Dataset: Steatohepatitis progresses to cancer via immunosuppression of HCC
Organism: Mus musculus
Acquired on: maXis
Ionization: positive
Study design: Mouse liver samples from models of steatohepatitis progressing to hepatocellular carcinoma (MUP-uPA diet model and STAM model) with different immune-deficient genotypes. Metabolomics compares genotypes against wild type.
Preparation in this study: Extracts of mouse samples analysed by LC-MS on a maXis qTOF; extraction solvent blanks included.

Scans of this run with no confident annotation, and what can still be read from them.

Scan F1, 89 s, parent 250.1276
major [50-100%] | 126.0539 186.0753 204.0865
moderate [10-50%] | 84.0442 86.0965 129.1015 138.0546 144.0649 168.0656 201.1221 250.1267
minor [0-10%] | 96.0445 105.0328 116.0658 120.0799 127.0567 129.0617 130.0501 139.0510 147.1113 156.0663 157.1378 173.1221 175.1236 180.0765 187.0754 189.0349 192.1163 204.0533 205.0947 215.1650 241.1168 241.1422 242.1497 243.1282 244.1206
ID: Tentatively CCOC1OC(CO)C(O)C(O)C1NC(C)=O (C10H19NO6, [M+H]+).
Ranked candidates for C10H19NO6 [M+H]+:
  CCOC1OC(CO)C(O)C(O)C1NC(C)=O 59%
  not listed 41%
Peak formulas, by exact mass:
  250.1267: C10H20NO6+ precursor
  204.0865: C8H14NO5+ (C2H6O lost)
  186.0753: C8H12NO4+ (C2H8O2 lost)
  168.0656: C8H10NO3+ (C2H10O3 lost)
  156.0663: C7H10NO3+ (C3H10O3 lost)
  144.0649: C6H10NO3+
  138.0546: C7H8NO2+
  130.0501: C5H8NO3+
  126.0539: C6H8NO2+
  120.0799: C8H10N+
  96.0445: C5H6NO+
  86.0965: C5H12N+
  84.0442: C4H6NO+

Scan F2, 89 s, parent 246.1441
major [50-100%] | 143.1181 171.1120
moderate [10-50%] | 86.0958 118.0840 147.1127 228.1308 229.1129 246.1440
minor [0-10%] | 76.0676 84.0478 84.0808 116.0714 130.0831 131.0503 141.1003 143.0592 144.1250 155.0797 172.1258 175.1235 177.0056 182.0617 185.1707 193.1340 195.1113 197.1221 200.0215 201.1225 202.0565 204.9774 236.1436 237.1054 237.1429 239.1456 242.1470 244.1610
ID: Likely formula C10H19N3O4 ([M+H]+, ion C10H20N3O4+). A better scan would help confirm this.
Peak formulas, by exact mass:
  246.1440: C10H20N3O4+ precursor
  201.1225: C9H17N2O3+ (CH3NO lost)
  171.1120: C8H15N2O2+ (C2H5NO2 lost)
  155.0797: C7H11N2O2+ (C3H9NO2 lost)
  147.1127: C6H15N2O2+ (C4H5NO2 lost)
  143.1181: C7H15N2O+
  143.0592: C9H7N2+
  141.1003: C7H13N2O+
  116.0714: C5H10NO2+
  86.0958: C5H12N+
  84.0808: C5H10N+

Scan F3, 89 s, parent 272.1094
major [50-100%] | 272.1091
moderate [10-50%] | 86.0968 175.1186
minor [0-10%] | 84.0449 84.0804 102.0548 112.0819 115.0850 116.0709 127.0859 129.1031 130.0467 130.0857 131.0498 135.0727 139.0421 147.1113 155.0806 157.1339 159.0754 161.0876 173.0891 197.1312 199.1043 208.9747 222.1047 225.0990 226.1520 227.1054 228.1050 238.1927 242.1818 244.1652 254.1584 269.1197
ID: Tentative composition C10H19NNaO6+. This ion alone may not settle the call.

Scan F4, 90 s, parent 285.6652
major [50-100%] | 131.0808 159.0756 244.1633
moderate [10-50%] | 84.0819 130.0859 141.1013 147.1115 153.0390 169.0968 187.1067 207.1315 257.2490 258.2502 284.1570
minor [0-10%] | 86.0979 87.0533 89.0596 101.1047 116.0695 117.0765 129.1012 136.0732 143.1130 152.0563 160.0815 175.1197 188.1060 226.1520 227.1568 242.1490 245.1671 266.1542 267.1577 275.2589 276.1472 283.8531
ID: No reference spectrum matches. No confident formula. Small ions: 84.0819 C5H10N+.

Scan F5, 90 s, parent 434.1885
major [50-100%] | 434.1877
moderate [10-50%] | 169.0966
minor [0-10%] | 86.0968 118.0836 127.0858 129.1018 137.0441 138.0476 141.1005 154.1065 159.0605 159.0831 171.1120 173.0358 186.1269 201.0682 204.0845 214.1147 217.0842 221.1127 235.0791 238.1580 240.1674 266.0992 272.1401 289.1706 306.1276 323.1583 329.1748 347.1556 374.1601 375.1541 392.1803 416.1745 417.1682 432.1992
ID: Likely formula C17H31N5O4S2 ([M+H]+, ion C17H32N5O4S2+). A better scan would help confirm this.
Peak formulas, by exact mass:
  434.1877: C17H32N5O4S2+ precursor
  416.1745: C17H30N5O3S2+ (H2O lost)
  392.1803: C15H30N5O3S2+ (C2H2O lost)
  347.1556: C14H27N4O2S2+ (C3H5NO2 lost)
  323.1583: C12H27N4O2S2+
  289.1706: C12H25N4O2S+
  266.0992: C9H20N3O2S2+
  221.1127: C9H21N2S2+
  217.0842: C13H13O3+
  186.1269: C13H16N+
  171.1120: C8H15N2O2+
  169.0966: C8H13N2O2+
  159.0831: C8H15OS+
  154.1065: C6H12N5+
  129.1018: C6H13N2O+
  127.0858: C6H11N2O+
  86.0968: C5H12N+

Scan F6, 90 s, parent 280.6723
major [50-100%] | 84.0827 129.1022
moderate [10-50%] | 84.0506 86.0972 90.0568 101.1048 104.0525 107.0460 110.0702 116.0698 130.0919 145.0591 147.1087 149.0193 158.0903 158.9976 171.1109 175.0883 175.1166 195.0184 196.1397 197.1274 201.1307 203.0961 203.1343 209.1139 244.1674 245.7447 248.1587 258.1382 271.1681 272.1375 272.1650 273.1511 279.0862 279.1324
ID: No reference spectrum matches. No confident formula.

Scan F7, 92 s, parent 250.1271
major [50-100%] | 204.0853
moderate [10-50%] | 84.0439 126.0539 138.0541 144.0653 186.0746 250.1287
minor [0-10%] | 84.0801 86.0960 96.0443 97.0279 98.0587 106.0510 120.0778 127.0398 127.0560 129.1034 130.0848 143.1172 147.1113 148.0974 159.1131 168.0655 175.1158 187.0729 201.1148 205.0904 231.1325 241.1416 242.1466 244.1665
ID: Tentatively CCOC1OC(CO)C(O)C(O)C1NC(C)=O (C10H19NO6, [M+H]+).
Ranked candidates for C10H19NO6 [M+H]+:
  CCOC1OC(CO)C(O)C(O)C1NC(C)=O 62%
  not listed 38%
Peak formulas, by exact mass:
  250.1287: C10H20NO6+ precursor
  204.0853: C8H14NO5+ (C2H6O lost)
  186.0746: C8H12NO4+ (C2H8O2 lost)
  168.0655: C8H10NO3+ (C2H10O3 lost)
  144.0653: C6H10NO3+
  138.0541: C7H8NO2+
  126.0539: C6H8NO2+
  84.0439: C4H6NO+

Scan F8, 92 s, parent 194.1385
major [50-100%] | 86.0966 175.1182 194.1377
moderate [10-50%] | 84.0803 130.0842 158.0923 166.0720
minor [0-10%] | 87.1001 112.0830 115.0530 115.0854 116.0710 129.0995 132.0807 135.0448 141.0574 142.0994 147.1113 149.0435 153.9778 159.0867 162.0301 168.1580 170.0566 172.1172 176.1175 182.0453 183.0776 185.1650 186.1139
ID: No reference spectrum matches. Candidate ion formulas, none certain: C8H20NO4+ (53% of fragment height). Small ions: 86.0966 C5H12N+. Commonly read as 86.0966 (leucine or isoleucine immonium), though other structures fit.

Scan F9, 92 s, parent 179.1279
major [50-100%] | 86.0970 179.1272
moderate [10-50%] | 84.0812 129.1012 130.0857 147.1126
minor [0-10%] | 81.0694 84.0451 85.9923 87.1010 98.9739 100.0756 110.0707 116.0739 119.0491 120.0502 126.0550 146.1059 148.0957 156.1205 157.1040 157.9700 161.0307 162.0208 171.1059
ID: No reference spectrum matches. No confident formula. Small ions: 86.0970 C5H12N+, 84.0812 C5H10N+. Commonly read as 86.0970 (leucine or isoleucine immonium), though other structures fit.

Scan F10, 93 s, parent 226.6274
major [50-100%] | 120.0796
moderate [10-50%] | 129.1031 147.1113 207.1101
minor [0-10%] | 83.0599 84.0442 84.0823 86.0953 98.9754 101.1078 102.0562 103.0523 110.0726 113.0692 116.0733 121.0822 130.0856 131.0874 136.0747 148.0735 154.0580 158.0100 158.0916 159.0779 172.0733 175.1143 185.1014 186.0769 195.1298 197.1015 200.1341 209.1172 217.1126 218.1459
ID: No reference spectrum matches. No confident formula.

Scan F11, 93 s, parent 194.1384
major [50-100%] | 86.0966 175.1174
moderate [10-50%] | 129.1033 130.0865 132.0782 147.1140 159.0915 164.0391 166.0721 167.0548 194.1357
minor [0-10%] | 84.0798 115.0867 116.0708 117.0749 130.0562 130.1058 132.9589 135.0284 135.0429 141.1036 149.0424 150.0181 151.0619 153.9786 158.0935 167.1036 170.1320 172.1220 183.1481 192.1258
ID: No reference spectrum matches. No confident formula. Small ions: 115.0867 C5H11N2O+, 86.0966 C5H12N+. Commonly read as 86.0966 (leucine or isoleucine immonium), though other structures fit.

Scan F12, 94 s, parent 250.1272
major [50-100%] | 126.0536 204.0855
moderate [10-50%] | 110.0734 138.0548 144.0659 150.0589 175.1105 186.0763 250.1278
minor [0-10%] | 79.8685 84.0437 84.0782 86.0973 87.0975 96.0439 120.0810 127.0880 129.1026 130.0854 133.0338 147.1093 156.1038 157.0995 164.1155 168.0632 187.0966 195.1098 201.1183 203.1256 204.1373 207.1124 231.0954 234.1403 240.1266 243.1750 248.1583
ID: Tentatively CCOC1OC(CO)C(O)C(O)C1NC(C)=O (C10H19NO6, [M+H]+).
Ranked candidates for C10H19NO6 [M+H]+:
  CCOC1OC(CO)C(O)C(O)C1NC(C)=O 56%
  not listed 44%
Peak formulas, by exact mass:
  250.1278: C10H20NO6+ precursor
  204.0855: C8H14NO5+ (C2H6O lost)
  187.0966: C9H15O4+ (CH5NO2 lost)
  186.0763: C8H12NO4+ (C2H8O2 lost)
  168.0632: C8H10NO3+ (C2H10O3 lost)
  144.0659: C6H10NO3+
  138.0548: C7H8NO2+
  130.0854: C6H12NO2+
  126.0536: C6H8NO2+
  120.0810: C8H10N+
  96.0439: C5H6NO+
  86.0973: C5H12N+
  84.0437: C4H6NO+

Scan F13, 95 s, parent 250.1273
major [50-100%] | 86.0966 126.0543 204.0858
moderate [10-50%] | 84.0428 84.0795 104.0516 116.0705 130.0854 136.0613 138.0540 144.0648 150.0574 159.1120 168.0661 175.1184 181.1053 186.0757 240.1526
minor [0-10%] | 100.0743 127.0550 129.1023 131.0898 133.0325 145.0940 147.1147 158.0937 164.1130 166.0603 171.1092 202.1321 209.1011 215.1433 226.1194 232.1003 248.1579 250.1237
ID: Tentative composition C10H20NO6+.
Ranked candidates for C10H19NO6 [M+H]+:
  CCOC1OC(CO)C(O)C(O)C1NC(C)=O 38%
  COC1OC(CO)C(O)C(OC)C1NC(C)=O 5%
  not listed 57%
Peak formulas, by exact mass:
  209.1011: C8H17O6+ (C2H3N lost)
  204.0858: C8H14NO5+ (C2H6O lost)
  186.0757: C8H12NO4+ (C2H8O2 lost)
  181.1053: C7H17O5+ (C3H3NO lost)
  168.0661: C8H10NO3+ (C2H10O3 lost)
  144.0648: C6H10NO3+
  138.0540: C7H8NO2+
  136.0613: C4H10NO4+
  130.0854: C6H12NO2+
  126.0543: C6H8NO2+
  116.0705: C5H10NO2+
  100.0743: C5H10NO+
  86.0966: C5H12N+
  84.0795: C5H10N+
  84.0428: C4H6NO+

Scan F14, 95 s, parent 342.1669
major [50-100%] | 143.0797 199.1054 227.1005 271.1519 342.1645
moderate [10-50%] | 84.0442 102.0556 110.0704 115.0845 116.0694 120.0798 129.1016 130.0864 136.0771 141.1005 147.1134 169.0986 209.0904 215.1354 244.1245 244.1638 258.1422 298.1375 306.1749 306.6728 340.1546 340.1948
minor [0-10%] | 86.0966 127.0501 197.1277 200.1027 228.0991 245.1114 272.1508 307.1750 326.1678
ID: Likely formula C15H23N3O6 ([M+H]+, ion C15H24N3O6+). A better scan would help confirm this.
Ranked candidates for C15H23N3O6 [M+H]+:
  Pro-Glu-Pro, O=C(O)CCC(NC(=O)C1CCCN1)C(=O)N1CCCC1C(=O)O 20%
  not listed 80%
Peak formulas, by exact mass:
  342.1645: C15H24N3O6+ precursor
  298.1375: C13H20N3O5+ (C2H4O lost)
  271.1519: C14H23O5+ (CHN3O lost)
  258.1422: C11H20N3O4+ (C4H4O2 lost)
  245.1114: C10H17N2O5+ (C5H7NO lost)
  244.1638: C11H22N3O3+ (C4H2O3 lost)
  228.0991: C14H14NO2+
  227.1005: C10H15N2O4+
  209.0904: C10H13N2O3+
  200.1027: C8H14N3O3+
  199.1054: C9H15N2O3+
  197.1277: C10H17N2O2+
  147.1134: C6H15N2O2+
  143.0797: C6H11N2O2+
  141.1005: C7H13N2O+
  130.0864: C6H12NO2+
  129.1016: C6H13N2O+
  127.0501: C5H7N2O2+
  120.0798: C8H10N+
  116.0694: C5H10NO2+
  115.0845: C5H11N2O+
  110.0704: C5H8N3+
  102.0556: C4H8NO2+
  86.0966: C5H12N+
  84.0442: C4H6NO+

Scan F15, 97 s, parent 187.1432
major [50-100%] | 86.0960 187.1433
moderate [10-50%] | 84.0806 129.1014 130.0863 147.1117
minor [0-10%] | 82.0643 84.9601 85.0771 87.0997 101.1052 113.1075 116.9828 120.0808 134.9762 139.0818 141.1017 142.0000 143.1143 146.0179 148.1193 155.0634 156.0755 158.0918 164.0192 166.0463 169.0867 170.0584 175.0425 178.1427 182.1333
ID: Likely formula C9H18N2O2 ([M+H]+, ion C9H19N2O2+).
Peak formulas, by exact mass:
  187.1433: C9H19N2O2+ precursor
  147.1117: C6H15N2O2+ (C3H4 lost)
  130.0863: C6H12NO2+ (C3H7N lost)
  129.1014: C6H13N2O+ (C3H6O lost)
  86.0960: C5H12N+
  84.0806: C5H10N+

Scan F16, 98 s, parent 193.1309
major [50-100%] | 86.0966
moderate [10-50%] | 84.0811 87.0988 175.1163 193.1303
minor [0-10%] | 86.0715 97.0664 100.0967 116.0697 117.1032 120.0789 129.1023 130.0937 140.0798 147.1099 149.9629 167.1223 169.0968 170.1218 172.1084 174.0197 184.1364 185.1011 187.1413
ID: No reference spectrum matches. No confident formula. Small ions: 86.0966 C5H12N+, 84.0811 C5H10N+. Commonly read as 86.0966 (leucine or isoleucine immonium), though other structures fit.
